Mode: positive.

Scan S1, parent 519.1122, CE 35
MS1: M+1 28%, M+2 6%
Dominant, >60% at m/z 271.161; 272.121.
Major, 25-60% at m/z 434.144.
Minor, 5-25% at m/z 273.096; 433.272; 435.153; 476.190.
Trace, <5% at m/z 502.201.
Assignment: Ion formula probably C24H23O13+. This scan alone may not settle the call. Observed at 49.9 min.

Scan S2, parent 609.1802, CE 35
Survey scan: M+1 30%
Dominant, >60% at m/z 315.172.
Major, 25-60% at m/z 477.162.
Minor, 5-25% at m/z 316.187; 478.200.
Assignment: Tentative formulas, best first: C22H34N4O14P+ 0.10. Observed at 49.9 min.

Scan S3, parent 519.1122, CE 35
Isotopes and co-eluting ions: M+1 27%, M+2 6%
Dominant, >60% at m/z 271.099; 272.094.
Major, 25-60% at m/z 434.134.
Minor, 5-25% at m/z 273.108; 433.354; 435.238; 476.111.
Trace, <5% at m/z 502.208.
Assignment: Ion formula probably C24H23O13+. This scan alone may not settle the call. Some main peaks are unassigned, so the spectrum may be mixed. Observed at 50.0 min.

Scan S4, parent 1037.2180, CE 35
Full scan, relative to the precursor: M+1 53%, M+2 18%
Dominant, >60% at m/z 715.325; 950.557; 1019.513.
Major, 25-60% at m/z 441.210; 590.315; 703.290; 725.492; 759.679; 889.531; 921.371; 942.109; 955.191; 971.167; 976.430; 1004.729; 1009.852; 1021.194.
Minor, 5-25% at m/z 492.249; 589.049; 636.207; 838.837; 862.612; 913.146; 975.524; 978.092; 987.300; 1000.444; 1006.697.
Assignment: Ion formula probably C48H45O26+. Some main peaks are unassigned, so the spectrum may be mixed. Observed at 50.0 min.

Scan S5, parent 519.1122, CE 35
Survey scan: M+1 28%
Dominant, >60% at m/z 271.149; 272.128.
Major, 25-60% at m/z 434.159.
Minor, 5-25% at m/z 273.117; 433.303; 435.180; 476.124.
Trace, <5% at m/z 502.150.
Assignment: Ion formula probably C24H23O13+. This scan alone may not settle the call. Observed at 50.0 min.

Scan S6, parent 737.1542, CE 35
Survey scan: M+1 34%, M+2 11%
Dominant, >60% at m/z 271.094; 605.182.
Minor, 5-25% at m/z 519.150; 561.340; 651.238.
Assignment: Tentative formulas, best first: C30H34NaO20+ 0.27. Observed at 50.1 min.

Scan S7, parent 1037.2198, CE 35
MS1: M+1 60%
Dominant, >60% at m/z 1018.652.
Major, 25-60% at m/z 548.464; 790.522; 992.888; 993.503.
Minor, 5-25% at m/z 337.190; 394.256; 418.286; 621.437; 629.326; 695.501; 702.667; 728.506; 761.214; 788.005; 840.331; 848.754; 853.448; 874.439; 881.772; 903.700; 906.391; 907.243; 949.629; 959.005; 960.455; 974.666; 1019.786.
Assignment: Ion formula probably C48H45O26+. This ion alone may not settle the call. Some main peaks are unassigned, so the spectrum may be mixed. Observed at 50.1 min.

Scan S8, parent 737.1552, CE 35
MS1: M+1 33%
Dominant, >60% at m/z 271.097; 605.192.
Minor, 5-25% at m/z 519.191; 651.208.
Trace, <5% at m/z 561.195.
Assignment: Tentative formulas, best first: C24H39N2O20P2+ 0.19; C36H35O13P2+ 0.16. Observed at 50.1 min.

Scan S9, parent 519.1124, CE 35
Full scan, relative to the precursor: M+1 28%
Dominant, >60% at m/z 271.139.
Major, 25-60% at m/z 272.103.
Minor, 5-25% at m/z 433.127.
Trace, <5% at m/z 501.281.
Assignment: Tentative formulas, best first: C24H23O13+ 0.84. Top candidate: [M+H]+ of C24H22O13. Observed at 50.4 min.

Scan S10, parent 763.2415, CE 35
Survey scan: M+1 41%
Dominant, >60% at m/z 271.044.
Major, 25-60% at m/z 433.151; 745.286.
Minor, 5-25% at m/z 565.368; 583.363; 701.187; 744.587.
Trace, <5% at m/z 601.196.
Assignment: Ion formula probably C34H44NaO18+. Observed at 50.4 min.

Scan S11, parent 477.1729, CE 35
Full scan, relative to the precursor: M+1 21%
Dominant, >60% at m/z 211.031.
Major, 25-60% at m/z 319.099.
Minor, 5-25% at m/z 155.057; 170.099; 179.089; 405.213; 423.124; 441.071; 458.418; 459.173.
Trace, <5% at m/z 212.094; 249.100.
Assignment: Unknown. Observed at 51.4 min.

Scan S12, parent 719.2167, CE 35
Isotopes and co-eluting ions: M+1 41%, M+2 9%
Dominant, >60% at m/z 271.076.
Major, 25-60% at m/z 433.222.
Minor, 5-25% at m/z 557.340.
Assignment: Tentative formulas, best first: C34H39O17+ 0.76; C32H40NaO17+ 0.11. Top candidate: [M+H]+ of C34H38O17. Observed at 51.6 min.

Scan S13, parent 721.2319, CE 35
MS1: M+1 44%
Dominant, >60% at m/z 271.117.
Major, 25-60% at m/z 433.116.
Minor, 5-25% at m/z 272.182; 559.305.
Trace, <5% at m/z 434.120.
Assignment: Ion formula probably C32H42NaO17+. Observed at 51.8 min.

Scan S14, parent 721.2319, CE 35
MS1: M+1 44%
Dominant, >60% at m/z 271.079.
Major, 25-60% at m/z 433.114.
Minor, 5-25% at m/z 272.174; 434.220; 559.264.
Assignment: Ion formula probably C34H41O17+. This scan alone may not settle the call. Observed at 51.9 min.

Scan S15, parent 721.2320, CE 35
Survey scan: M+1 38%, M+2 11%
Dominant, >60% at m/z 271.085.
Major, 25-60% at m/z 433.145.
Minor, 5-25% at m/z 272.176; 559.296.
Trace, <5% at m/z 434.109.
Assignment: Ion formula probably C34H41O17+. This scan alone may not settle the call. Some main peaks are unassigned, so the spectrum may be mixed. Observed at 51.9 min.

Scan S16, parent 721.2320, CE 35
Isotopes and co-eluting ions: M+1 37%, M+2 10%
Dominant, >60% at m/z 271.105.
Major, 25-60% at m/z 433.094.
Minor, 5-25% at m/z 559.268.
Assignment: Ion formula probably C34H41O17+. This scan alone may not settle the call. Some main peaks are unassigned, so the spectrum may be mixed. Observed at 52.0 min.

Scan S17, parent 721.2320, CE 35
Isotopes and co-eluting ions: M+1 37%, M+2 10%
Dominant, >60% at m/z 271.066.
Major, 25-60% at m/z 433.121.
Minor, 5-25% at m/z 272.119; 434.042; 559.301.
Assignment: Ion formula probably C34H41O17+. This scan alone may not settle the call. Observed at 52.0 min.

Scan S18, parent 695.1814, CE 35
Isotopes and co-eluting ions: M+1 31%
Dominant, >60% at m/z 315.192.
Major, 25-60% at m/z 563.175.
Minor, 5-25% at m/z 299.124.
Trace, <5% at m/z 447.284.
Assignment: Tentative formulas, best first: C23H41N2O18P2+ 0.37. Observed at 52.6 min.

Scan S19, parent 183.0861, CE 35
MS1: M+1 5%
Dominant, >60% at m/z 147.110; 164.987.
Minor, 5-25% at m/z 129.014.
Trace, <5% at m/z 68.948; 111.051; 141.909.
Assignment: Ion formula probably C6H15O6+. Some main peaks are unassigned, so the spectrum may be mixed. Observed at 52.8 min.

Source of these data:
Listed for the study as a whole: Petroselinum crispum, blank sample
MS platform: LTQ-FT (Thermo Fisher Scientific)
This injection: treatment: cultivation shelf grown, 15N labeled; organism: Petroselinum crispum; cultivar: Paramount; tissue: root
Study: LC-MS analysis of parsley
Accession: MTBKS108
